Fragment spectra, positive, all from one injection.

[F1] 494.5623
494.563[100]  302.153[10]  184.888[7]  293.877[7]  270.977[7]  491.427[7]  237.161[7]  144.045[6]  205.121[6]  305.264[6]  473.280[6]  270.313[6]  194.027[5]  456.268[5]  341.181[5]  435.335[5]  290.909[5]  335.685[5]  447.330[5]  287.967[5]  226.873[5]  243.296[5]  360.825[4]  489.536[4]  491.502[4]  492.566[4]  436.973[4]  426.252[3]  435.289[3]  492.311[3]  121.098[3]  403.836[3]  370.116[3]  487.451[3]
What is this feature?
Tentative composition C34H72N+. A better scan would help confirm this. Observed at 12.6 min.

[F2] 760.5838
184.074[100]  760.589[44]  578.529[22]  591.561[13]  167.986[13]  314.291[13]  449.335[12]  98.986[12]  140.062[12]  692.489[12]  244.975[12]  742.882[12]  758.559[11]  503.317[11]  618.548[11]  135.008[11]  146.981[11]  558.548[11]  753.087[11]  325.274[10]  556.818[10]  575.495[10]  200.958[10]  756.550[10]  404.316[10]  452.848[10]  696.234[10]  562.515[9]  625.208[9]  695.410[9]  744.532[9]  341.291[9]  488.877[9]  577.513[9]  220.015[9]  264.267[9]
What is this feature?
Tentative composition C42H83NO8P+. Estimated probability 0.61. Observed at 12.7 min.
Assigned peaks: 220.015 C10H7NO3P+ | 264.267 C18H34N+ | 325.274 C20H37O3+ | 404.316 C25H42NO3+ | 449.335 C24H50O5P+ | 503.317 C26H48O7P+ | 558.548 C34H72NO4+ | 618.548 C39H72NO4+ | 760.589 C42H83NO8P+ (precursor)

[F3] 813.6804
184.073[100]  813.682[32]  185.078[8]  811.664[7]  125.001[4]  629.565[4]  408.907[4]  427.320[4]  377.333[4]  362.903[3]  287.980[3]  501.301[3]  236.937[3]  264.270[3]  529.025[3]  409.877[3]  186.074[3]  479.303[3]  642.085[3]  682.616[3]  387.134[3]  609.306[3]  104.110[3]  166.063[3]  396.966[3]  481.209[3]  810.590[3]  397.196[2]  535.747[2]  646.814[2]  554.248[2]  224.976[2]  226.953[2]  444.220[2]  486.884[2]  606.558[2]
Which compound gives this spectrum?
Tentative composition C47H94N2O6P+. Estimated probability 0.58. Observed at 12.1 min.
Assigned peaks: 125.001 C2H6O4P+ | 184.073 C5H15NO4P+ | 813.682 C47H94N2O6P+ (precursor)

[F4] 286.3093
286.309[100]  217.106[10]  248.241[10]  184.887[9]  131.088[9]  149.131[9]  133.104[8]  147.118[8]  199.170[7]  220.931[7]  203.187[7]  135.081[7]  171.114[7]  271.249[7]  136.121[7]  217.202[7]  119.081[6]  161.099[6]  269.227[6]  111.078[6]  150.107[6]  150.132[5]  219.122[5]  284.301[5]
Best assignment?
Tentative composition C18H40NO+. A better scan would help confirm this. Observed at 12.6 min.

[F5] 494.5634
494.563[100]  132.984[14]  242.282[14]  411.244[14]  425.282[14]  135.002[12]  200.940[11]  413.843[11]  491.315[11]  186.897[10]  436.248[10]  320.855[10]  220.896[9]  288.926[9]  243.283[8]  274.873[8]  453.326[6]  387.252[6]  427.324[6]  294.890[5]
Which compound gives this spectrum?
Tentative composition C34H72N+. A better scan would help confirm this. Observed at 12.2 min.

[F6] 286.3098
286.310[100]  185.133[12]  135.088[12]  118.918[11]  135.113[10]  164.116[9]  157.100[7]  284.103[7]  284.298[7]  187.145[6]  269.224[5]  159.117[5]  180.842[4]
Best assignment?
Tentative composition C18H40NO+. A better scan would help confirm this. Observed at 12.8 min.

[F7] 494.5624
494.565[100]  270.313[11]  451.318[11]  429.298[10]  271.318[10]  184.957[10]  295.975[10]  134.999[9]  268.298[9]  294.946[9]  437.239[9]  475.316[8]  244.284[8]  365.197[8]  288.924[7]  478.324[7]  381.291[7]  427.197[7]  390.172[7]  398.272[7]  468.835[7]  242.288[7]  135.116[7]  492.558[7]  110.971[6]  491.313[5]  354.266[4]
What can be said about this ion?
Tentative composition C34H72N+. A better scan would help confirm this. Observed at 12.6 min.

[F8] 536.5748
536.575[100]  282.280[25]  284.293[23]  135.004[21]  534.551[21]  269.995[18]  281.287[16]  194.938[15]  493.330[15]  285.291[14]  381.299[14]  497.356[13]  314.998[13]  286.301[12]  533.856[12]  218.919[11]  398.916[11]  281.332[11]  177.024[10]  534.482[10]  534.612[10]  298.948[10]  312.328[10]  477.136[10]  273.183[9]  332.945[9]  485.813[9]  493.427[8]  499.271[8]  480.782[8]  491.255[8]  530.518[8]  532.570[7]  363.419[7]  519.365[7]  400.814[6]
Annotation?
Tentative composition C36H74NO+. The call may need more than this one scan. Some main peaks are unassigned, so the spectrum may be mixed. Observed at 12.7 min.

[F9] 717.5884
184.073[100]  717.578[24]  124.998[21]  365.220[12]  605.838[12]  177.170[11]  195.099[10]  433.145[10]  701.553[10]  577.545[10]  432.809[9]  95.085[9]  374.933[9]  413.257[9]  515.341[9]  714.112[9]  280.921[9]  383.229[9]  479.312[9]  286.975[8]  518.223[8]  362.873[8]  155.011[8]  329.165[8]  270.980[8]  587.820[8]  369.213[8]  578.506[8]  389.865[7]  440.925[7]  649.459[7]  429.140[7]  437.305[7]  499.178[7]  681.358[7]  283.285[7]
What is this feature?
Probably SM 35:1;O2, C40H81N2O6P, as [M+H]+. Estimated probability 0.75. Observed at 12.5 min.
Assigned peaks: 95.085 C7H11+ | 184.073 C5H15NO4P+ | 437.305 C22H46O6P+ | 701.553 C39H78N2O6P+

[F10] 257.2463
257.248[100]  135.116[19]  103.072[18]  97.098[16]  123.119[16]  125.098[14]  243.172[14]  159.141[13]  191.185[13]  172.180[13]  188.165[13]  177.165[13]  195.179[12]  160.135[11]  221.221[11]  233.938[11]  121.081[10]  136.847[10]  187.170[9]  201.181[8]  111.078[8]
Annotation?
Tentative composition C16H33O2+. A better scan would help confirm this. Observed at 12.4 min.

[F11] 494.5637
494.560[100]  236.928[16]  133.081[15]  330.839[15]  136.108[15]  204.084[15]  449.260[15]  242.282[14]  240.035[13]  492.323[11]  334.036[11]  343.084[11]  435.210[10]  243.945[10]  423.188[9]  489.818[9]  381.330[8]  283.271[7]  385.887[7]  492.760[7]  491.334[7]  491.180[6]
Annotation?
Tentative composition C34H72N+. A better scan would help confirm this. Observed at 12.3 min.

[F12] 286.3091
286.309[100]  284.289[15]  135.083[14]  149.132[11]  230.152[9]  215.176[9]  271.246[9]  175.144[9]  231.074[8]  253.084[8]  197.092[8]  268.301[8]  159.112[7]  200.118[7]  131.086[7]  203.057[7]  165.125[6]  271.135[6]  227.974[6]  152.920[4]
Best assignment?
Tentative composition C18H40NO+. A better scan would help confirm this. Observed at 12.6 min.

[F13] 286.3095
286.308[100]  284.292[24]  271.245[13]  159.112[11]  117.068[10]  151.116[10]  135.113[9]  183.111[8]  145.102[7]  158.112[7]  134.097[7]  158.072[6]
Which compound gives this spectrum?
Tentative composition C18H40NO+. A better scan would help confirm this. Observed at 12.6 min.

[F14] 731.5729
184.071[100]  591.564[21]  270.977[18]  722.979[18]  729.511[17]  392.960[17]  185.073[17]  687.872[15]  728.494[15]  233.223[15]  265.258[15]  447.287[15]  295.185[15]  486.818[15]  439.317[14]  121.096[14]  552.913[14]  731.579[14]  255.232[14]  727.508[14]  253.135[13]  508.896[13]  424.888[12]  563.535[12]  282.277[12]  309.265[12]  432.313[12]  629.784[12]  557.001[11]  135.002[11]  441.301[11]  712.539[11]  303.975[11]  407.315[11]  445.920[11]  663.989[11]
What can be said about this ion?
Tentatively the lipid PC O-32:3 (C40H76NO7P, [M+NH4]+). Observed at 12.2 min.

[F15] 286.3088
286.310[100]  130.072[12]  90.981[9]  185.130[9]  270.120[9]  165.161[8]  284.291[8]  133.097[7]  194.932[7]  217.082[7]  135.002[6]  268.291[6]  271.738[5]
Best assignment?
Tentative composition C18H40NO+. A better scan would help confirm this. Observed at 12.8 min.

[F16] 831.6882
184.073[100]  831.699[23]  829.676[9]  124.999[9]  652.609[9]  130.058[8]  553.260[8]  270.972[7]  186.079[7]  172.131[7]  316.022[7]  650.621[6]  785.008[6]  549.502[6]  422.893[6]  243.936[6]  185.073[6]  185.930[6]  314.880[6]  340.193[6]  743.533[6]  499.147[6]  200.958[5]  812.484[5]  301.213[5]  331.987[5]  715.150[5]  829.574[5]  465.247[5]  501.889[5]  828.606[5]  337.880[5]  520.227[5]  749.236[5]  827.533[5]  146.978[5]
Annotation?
Tentative composition C47H96N2O7P+. A better scan would help confirm this. Estimated probability 0.62. Observed at 12.5 min.
Assigned peaks: 650.621 C45H80NO+ | 831.699 C47H96N2O7P+ (precursor)

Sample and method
Source: Streptococcus vestibularis
Instrument: maXis
This injection: material: biofilm extract
Data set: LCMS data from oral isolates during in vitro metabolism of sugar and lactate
